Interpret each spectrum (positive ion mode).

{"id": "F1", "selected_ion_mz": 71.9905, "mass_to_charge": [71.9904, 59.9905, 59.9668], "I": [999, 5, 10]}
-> Composition C2H2NS+; not identified further. May be an in-source fragment. Observed at 66 s. CE 30.

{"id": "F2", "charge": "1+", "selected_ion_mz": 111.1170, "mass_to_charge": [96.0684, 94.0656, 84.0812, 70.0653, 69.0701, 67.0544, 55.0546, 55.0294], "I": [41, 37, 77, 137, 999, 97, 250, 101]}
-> Losses from the precursor: C3H6 to 69.0701, C4H8 to 55.0546. Low-mass fragments fit 69.0701 C5H9+, 67.0544 C5H7+, 55.0546 C4H7+. Formula: undetermined. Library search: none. Observed at 68 s. CE 30.

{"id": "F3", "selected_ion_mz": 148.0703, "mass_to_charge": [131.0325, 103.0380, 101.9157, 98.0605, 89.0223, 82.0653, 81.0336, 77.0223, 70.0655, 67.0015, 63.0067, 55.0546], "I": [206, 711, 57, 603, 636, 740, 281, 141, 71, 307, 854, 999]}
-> Best ion formula, uncertain: C6H12NOS+. The selected precursor is its M+2 isotope peak. The spectrum may be mixed. Observed at 73 s. CE 30.

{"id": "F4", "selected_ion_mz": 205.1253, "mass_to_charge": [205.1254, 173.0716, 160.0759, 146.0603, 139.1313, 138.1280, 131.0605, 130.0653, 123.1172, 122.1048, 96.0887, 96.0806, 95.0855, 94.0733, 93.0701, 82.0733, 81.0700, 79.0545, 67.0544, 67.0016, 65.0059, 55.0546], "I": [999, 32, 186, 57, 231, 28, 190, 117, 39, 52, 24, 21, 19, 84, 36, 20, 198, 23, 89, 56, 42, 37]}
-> Best ion formula, uncertain: C10H21O2S+. Another ion of the same compound would help confirm this. Observed at 65 s. CE 30.

{"id": "F5", "selected_ion_mz": 159.1130, "mass_to_charge": [159.1130, 142.0040, 114.0551, 106.0483, 97.0650, 96.0526, 95.0494, 72.0445, 70.0289], "I": [203, 134, 460, 66, 44, 150, 30, 999, 54], "ion": ["C7H15N2O2+ precursor", "", "C5H8NO2+ (loss of C2H7N)", "", "C6H9O+ (loss of CH6N2O)", "", "", "C3H6NO+ (loss of C4H9NO)", "C3H4NO+ (loss of C4H11NO)"]}
-> Tentatively N,N-dimethylmorpholine-4-carboxamide, CN(C)C(=O)N1CCOCC1 (C7H14N2O2, [M+H]+). Class: Oxazinanes. Observed at 68 s. CE 30.
Possible structures for C7H14N2O2 [M+H]+ (probability): N,N-dimethylmorpholine-4-carboxamide, CN(C)C(=O)N1CCOCC1 (0.60) | none of these (0.40)

{"id": "F6", "charge": "1+", "selected_ion_mz": 224.1082, "mass_to_charge": [224.1082, 209.0845, 207.1227, 200.9726, 177.9570, 160.1098, 133.0860, 89.0599, 87.0441, 56.0280, 56.0244], "I": [999, 20, 8, 10, 7, 97, 6, 10, 9, 9, 8], "ion": ["C10H19NNaOS+ precursor", "", "", "", "", "C9H15NNa+ (loss of CH4OS)", "", "", "", "", ""]}
-> Tentatively 9-methanesulfinylnonanenitrile, C[S+]([O-])CCCCCCCCC#N (C10H19NOS, [M+Na]+). Observed at 65 s. CE 30.
Possible structures for C10H19NOS [M+Na]+ (probability): 9-methanesulfinylnonanenitrile, C[S+]([O-])CCCCCCCCC#N (0.65) | none of these (0.35)

{"id": "F7", "charge": "1+", "selected_ion_mz": 132.0479, "mass_to_charge": [68.0496, 61.0110], "I": [97, 999], "ion": ["C4H6N+ (loss of CH4OS)", "C2H5S+ (loss of C3H5NO)"]}
-> Composition C5H10NOS+; not identified further. Observed at 73 s. CE 30.

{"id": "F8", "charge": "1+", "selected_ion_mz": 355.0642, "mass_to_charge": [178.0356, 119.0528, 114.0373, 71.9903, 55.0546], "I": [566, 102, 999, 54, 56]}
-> Possibly a dimer of the ion at 178.0356. Low-mass fragments fit 55.0546 C4H7+. Ranked ion formulas (unconfirmed): C11H19N2O7S2+ (100% of fragment height). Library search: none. Observed at 67 s. CE 30.

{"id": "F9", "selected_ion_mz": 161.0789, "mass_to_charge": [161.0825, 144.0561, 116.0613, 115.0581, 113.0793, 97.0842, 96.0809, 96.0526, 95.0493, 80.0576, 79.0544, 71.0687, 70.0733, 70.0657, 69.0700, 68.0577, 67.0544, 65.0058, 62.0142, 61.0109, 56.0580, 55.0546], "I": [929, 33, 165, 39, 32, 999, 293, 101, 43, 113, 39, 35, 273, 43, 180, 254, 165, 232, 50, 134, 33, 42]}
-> Low-mass fragments fit 96.0809 C6H10N+. Formula: undetermined. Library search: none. The spectrum may be mixed. Observed at 71 s. CE 30.

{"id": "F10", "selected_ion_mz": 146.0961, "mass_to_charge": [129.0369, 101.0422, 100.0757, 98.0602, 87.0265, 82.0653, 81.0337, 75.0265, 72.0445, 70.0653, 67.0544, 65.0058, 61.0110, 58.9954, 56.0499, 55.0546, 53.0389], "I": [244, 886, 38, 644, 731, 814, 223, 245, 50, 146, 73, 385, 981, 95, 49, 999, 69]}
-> Best ion formula, uncertain: C10H12N+. Much of the strong signal is not assigned to this ion. The spectrum may be mixed. Observed at 73 s. CE 30.

{"id": "F11", "selected_ion_mz": 198.0353, "mass_to_charge": [100.0758, 97.1015, 83.0855], "I": [600, 557, 999], "ion": ["C5H10NO+ (loss of C2H3KS)", "C7H13+", "C6H11+"]}
-> Tentatively 6-methylsulfinylhexanenitrile, C[S+]([O-])CCCCCC#N (C7H13NOS, [M+K]+). Another ion of the same compound would help confirm this. The spectrum may be mixed. Observed at 71 s. CE 30.

{"id": "F12", "selected_ion_mz": 216.1961, "mass_to_charge": [216.1958, 198.1857, 181.1589, 163.1482, 160.0224, 152.1072, 142.9961, 142.0039, 121.1015, 111.0809, 107.0858, 105.0449, 97.1014, 97.0649, 95.0856, 95.0493, 83.0857, 81.0700, 69.0702, 57.0703, 55.0546, 53.0390], "I": [81, 132, 259, 431, 877, 91, 999, 77, 95, 76, 107, 113, 190, 87, 96, 245, 242, 123, 118, 173, 85, 82], "ion": ["C12H26NO2+ precursor", "C12H24NO+ (loss of H2O)", "C12H21O+ (loss of H2O + NH3)", "C12H19+ (loss of 2 H2O + NH3)", "", "", "", "", "C9H13+ (loss of C3H13NO2)", "C7H11O+", "C8H11+", "", "C7H13+", "C6H9O+", "C7H11+", "C6H7O+", "C6H11+", "C6H9+", "C5H9+", "C4H9+", "C4H7+", "C4H5+"]}
-> Best ion formula, uncertain: C12H26NO2+. Observed at 70 s. CE 30.

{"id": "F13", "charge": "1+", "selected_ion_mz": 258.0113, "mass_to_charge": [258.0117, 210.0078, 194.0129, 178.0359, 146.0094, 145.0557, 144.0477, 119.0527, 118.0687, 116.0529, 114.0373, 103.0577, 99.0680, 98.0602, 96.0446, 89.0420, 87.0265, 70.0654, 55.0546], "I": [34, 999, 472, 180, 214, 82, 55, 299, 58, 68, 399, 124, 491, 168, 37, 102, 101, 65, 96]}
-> Losses from the precursor: CH4S to 210.0078. Low-mass fragments fit 55.0546 C4H7+. Formula: undetermined. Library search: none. Observed at 68 s. CE 30.

{"id": "F14", "selected_ion_mz": 251.1857, "mass_to_charge": [251.1850, 117.0912, 59.0495, 57.0339], "I": [38, 210, 999, 67], "ion": ["C12H27O5+ precursor", "C6H13O2+", "C3H7O+", "C3H5O+"]}
-> Tentatively Tetrapropylene glycol, CC(O)COC(C)COC(C)COC(C)CO (C12H26O5, [M+H]+). Class: Organooxygen compounds. Observed at 65 s. CE 30.
Possible structures for C12H26O5 [M+H]+ (probability): Tetrapropylene glycol, CC(O)COC(C)COC(C)COC(C)CO (0.54) | CC(O)COCC(C)OC(C)COCC(C)O (0.07) | 1-[2-[2-(2-hydroxypropoxy)propoxy]propoxy]propan-2-ol, CC(O)COCC(C)OCC(C)OCC(C)O (0.06) | 3-[3-[3-(3-hydroxypropoxy)propoxy]propoxy]propan-1-ol, OCCCOCCCOCCCOCCCO (0.04) | none of these (0.29)

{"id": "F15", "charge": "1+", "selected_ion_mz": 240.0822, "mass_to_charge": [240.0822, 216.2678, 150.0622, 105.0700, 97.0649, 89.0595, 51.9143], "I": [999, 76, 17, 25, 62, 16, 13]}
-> Composition C10H19KNOS+; not identified further. Another ion of the same compound would help confirm this. Observed at 65 s. CE 30.

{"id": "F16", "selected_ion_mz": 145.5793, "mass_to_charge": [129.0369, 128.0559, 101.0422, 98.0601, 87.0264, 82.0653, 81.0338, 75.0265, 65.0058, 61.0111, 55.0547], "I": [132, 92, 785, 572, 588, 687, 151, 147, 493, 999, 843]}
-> Formula: undetermined. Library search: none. The spectrum may be mixed. Observed at 74 s. CE 30.

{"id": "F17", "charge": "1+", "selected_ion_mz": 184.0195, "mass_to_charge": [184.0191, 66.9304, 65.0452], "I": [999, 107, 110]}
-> Composition C6H11KNOS+; not identified further. Another ion of the same compound would help confirm this. Observed at 73 s. CE 30.

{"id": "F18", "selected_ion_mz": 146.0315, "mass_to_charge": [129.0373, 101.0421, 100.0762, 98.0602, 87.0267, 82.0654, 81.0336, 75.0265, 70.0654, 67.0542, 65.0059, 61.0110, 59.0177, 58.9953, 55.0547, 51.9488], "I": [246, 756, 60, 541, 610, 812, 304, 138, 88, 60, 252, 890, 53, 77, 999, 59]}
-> Low-mass fragments fit 81.0336 C5H5O+. Formula: undetermined. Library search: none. The spectrum may be mixed. Observed at 73 s. CE 30.

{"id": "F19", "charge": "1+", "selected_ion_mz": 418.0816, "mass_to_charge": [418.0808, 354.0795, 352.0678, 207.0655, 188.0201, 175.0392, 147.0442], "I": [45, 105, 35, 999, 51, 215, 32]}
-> Formula: undetermined. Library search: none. Observed at 72 s. CE 30.

{"id": "F20", "charge": "1+", "selected_ion_mz": 182.0613, "mass_to_charge": [182.0614, 164.0708, 154.0863, 137.0962, 136.0847, 119.0854, 118.0630, 116.0334, 102.0562], "I": [999, 12, 68, 13, 28, 19, 149, 22, 12], "ion": ["C7H13NNaOS+ precursor", "", "", "", "", "", "C6H9NNa+ (loss of CH4OS)", "", ""]}
-> Tentatively 6-methylsulfinylhexanenitrile, C[S+]([O-])CCCCCC#N (C7H13NOS, [M+Na]+). Observed at 72 s. CE 30.
Possible structures for C7H13NOS [M+Na]+ (probability): 6-methylsulfinylhexanenitrile, C[S+]([O-])CCCCCC#N (0.64) | none of these (0.36)

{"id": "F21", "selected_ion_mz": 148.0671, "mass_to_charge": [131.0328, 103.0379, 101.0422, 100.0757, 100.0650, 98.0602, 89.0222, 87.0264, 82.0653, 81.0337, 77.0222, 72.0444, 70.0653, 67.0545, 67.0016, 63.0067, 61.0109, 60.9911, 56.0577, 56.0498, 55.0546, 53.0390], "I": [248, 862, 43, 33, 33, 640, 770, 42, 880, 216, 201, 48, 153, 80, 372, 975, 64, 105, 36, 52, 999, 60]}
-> Low-mass fragments fit 70.0653 C4H8N+. Often a marker: 70.0653 (proline immonium); isomers are possible. Formula: undetermined. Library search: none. The spectrum may be mixed. Observed at 74 s. CE 30.

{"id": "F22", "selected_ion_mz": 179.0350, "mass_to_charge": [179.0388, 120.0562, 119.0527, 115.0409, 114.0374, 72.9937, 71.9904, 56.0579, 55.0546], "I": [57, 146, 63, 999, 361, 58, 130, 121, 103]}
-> Formula: undetermined. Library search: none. The spectrum may be mixed. Observed at 66 s. CE 30.

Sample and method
Organism: Arabidopsis thaliana
Instrument: Thermo Q Exactive HF hybrid Orbitrap
Material: plant tissue
Method: HILIC amide, positive mode
Study: Arabidopsis Nit1 knockout metabolomics
